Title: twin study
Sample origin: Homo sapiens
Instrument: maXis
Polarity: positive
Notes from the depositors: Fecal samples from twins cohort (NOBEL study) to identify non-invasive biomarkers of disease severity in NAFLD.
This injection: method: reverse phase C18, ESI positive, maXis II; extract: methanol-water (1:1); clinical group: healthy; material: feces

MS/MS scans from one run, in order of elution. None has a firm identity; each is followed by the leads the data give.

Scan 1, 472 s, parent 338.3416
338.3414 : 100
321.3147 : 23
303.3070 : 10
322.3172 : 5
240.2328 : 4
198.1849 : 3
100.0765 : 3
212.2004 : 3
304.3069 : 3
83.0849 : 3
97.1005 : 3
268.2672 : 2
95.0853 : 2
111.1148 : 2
A weak lead: FA 22:1 amide, C22H43NO, [M+H]+.
Assigned peaks: 83.0849 C6H11+; 95.0853 C7H11+; 97.1005 C7H13+; 100.0765 C5H10NO+; 198.1849 C12H24NO+ loss of C10H20; 212.2004 C13H26NO+ loss of C9H18; 240.2328 C15H30NO+ loss of C7H14; 321.3147 C22H41O+ loss of NH3; 338.3414 C22H44NO+ precursor

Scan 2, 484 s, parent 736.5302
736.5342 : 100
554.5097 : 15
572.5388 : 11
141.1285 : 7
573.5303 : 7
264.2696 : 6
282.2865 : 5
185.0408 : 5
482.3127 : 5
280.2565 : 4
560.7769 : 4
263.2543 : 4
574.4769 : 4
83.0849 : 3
Neutral losses: C6H10O5 to 574.4769. Fragments with one fitting formula: 83.0849 C6H11+.

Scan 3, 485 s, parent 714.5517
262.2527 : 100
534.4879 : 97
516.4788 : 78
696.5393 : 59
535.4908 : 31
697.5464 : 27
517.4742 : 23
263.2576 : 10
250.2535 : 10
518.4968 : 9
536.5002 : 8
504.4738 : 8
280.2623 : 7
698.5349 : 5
A weak lead: HexCer 34:2;O3, C40H75NO9, [M+H]+.
Assigned peaks: 250.2535 C17H32N+; 262.2527 C18H32N+; 280.2623 C18H34NO+; 504.4738 C33H62NO2+; 516.4788 C34H62NO2+ loss of C6H14O7; 517.4742 C38H61+ loss of C2H15NO9; 534.4879 C34H64NO3+ loss of C6H12O6; 536.5002 C34H66NO3+ loss of C6H10O6; 696.5393 C40H74NO8+ loss of H2O; 697.5464 C40H75NO8+•

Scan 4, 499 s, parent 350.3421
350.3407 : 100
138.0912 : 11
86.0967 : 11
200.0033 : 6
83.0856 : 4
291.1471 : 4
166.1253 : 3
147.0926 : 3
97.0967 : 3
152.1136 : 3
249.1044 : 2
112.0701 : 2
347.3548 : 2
Ion formula probably C23H44NO+.

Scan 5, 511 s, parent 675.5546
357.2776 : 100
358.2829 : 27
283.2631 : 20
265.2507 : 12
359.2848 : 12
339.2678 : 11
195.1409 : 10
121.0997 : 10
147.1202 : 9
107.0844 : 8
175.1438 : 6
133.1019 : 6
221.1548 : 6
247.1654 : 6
Ion formula probably C42H75O6+. A better scan would help confirm this.
Assigned peaks: 107.0844 C8H11+; 265.2507 C18H33O+; 283.2631 C18H35O2+; 339.2678 C24H35O+; 357.2776 C24H37O2+

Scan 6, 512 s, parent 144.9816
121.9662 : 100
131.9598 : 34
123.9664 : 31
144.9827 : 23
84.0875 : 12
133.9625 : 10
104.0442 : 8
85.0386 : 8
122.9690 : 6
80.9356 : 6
Likely inorganic or metal-containing ion.

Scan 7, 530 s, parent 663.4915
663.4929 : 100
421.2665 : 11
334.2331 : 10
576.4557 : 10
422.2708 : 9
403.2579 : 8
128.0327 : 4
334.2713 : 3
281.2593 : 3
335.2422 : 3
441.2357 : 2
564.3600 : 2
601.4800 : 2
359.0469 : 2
Ion C36H68N2NaO7+, likely [M+Na]+ of C36H68N2O7; structure open. Class: Carboxylic acids and derivatives.
Assigned peaks: 281.2593 C17H33N2O+; 334.2331 C18H33NNaO3+; 334.2713 C19H37NNaO2+; 335.2422 C17H35O6+; 403.2579 C21H36N2NaO4+; 421.2665 C21H38N2NaO5+; 576.4557 C33H63NNaO5+ loss of C3H5NO2; 663.4929 C36H68N2NaO7+ precursor
Structure candidates for C36H68N2O7 [M+Na]+, most likely first: CC(C)CCCCCCCCCCCC(=O)OC(CCCCCCCCCCC(C)C)CC(=O)NCC(=O)NC(CO)C(=O)O (30%); Topostin D (D640), CCCCCCCCCCCCCC(CC(=O)NCC(=O)NC(CO)C(=O)O)OC(=O)CCCCCCCCCCCC(C)C (11%); NAGlySer 15:0/16:0, CCCCCCCCCCCCCCC(=O)OC(CCCCCCCC)CCCCCCC(=O)NCC(=O)NC(CO)C(=O)O (4%); not listed (55%)

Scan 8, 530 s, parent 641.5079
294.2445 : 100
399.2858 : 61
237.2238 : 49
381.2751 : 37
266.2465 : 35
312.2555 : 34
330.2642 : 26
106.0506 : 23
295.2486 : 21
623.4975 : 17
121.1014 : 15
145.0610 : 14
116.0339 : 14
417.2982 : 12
The ion is C36H69N2O7+. Class: Carboxylic acids and derivatives.
Assigned peaks: 106.0506 C3H8NO3+; 116.0339 C4H6NO3+; 121.1014 C9H13+; 145.0610 C5H9N2O3+; 266.2465 C17H32NO+; 312.2555 C21H32N2+•; 330.2642 C18H36NO4+; 381.2751 C21H37N2O4+; 399.2858 C21H39N2O5+; 623.4975 C36H67N2O6+ loss of H2O

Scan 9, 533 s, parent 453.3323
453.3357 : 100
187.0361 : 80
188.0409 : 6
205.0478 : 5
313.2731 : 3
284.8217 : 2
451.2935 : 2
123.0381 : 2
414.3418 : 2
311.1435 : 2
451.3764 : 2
Ion formula probably C28H46NaO3+. This ion alone may not settle the call.
Assigned peaks: 187.0361 C9H8NaO3+; 453.3357 C28H46NaO3+ precursor

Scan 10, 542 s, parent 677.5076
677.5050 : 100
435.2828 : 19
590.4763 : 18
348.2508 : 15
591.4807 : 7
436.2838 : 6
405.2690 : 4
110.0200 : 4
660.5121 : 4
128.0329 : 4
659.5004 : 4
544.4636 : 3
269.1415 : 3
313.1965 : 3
Ion formula probably C37H70N2NaO7+.
Assigned peaks: 269.1415 C17H19NO2+•; 435.2828 C22H40N2NaO5+; 677.5050 C37H70N2NaO7+ precursor
Structure candidates for C37H70N2O7 [M+Na]+, most likely first: CC(C)CCCCCCCCCCCC(=O)OC(CCCCCCCCCCCC(C)C)CC(=O)NCC(=O)NC(CO)C(=O)O (39%); not listed (61%)

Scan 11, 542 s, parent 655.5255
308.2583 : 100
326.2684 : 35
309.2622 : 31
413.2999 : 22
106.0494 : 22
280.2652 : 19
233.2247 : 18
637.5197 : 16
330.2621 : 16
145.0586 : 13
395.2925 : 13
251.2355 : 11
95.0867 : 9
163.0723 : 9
Likely NAGlySer 15:0/17:0, CCCCCCCCCCCCCCC(=O)OC(CCCCCCCC)CCCCCCCC(=O)NCC(=O)NC(CO)C(=O)O or a close isomer (C37H70N2O7, [M+H]+). Class: Carboxylic acids and derivatives.
Assigned peaks: 106.0494 C3H8NO3+; 233.2247 C17H29+; 251.2355 C17H31O+; 308.2583 C19H34NO2+; 326.2684 C19H36NO3+; 330.2621 C18H36NO4+; 413.2999 C22H41N2O5+
Structure candidates for C37H70N2O7 [M+H]+, most likely first: NAGlySer 15:0/17:0, CCCCCCCCCCCCCCC(=O)OC(CCCCCCCC)CCCCCCCC(=O)NCC(=O)NC(CO)C(=O)O (29%); CC(C)CCCCCCCCCCCC(=O)OC(CCCCCCCCCCCC(C)C)CC(=O)NCC(=O)NC(CO)C(=O)O (17%); CCCCCCCCCCCCCCCC(=O)OC(CCCCCCCCCCCCCC)C(=O)NCC(=O)NC(CO)C(=O)O (5%); CCCCCCCCCCCCC(CCCCCCCC(=O)NCC(=O)NC(CO)C(=O)O)OC(=O)CCCCCCCCCC (4%); CCCCCCCCCCCCCC(CCCCCCCC(=O)NCC(=O)NC(CO)C(=O)O)OC(=O)CCCCCCCCC (3%); not listed (42%)

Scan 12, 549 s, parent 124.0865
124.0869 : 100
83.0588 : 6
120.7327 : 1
The ion is C6H10N3+. A better scan would help confirm this.

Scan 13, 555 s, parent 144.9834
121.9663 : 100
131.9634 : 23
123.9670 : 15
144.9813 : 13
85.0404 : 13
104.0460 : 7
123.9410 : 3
Ion formula probably C5H2N2NaS+. A better scan would help confirm this. Much of the strong signal is not assigned to this ion.

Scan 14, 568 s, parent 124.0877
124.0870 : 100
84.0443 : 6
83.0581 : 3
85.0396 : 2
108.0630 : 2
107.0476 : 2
Ion formula probably C6H10N3+. A better scan would help confirm this.

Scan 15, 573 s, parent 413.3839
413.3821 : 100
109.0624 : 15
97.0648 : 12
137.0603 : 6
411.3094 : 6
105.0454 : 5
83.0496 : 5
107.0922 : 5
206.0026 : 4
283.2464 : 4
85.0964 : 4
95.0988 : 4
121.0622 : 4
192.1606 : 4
Fragments with one fitting formula: 137.0603 C8H9O2+, 97.0648 C6H9O+, 83.0496 C5H7O+. Candidate ion formulas, none certain: C23H49N4O2+, score 0.23.

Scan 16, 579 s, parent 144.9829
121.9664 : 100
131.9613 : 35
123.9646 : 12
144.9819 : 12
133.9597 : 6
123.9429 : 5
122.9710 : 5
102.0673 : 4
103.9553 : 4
Ion formula probably C5H2N2NaS+. A better scan would help confirm this. Much of the strong signal is not assigned to this ion.

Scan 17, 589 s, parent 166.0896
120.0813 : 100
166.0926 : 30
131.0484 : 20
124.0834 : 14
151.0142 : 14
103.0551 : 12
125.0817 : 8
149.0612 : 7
Not annotated.

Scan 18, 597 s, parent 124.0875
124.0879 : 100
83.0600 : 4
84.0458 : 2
Ion formula probably C6H10N3+. A better scan would help confirm this.
Assigned peaks: 83.0600 C4H7N2+ loss of C2H3N; 124.0879 C6H10N3+ precursor

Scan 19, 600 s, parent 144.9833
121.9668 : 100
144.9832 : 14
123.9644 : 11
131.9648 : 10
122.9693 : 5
Ion formula probably C5H2N2NaS+. This spectrum alone may not be enough to confirm it. Much of the strong signal is not assigned to this ion.
